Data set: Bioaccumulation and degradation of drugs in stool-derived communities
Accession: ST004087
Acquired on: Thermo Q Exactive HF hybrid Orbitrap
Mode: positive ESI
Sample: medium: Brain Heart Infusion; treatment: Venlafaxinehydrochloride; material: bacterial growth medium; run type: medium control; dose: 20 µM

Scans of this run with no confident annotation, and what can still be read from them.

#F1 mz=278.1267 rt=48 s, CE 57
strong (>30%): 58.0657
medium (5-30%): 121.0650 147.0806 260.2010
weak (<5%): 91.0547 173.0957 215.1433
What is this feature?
By mass alone: 147.0806 C10H11O+, 121.0650 C8H9O+, 58.0657 C3H8N+. The spectrum may be mixed.

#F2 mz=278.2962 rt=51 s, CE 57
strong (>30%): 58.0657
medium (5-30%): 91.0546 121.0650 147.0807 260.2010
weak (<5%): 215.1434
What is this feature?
By mass alone: 58.0657 C3H8N+. The spectrum may be mixed.

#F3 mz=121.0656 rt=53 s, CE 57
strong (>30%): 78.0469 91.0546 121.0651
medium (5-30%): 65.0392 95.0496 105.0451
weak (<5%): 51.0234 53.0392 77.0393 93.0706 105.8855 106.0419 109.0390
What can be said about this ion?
Mass differences fit CH2O to 91.0546. By mass alone: 105.0451 C6H5N2+, 95.0496 C6H7O+, 91.0546 C7H7+, 77.0393 C6H5+, 65.0392 C5H5+, 51.0234 C4H3+. Often a marker: 91.0546 (benzyl or tropylium); isomers are possible.

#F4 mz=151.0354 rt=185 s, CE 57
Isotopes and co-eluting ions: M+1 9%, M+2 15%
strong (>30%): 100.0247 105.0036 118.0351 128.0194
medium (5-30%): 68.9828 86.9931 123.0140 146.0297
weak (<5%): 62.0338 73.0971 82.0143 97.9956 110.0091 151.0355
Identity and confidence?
Reads as magnesium adduct ion (MgC5H7N2O2+). (p = 0.79)
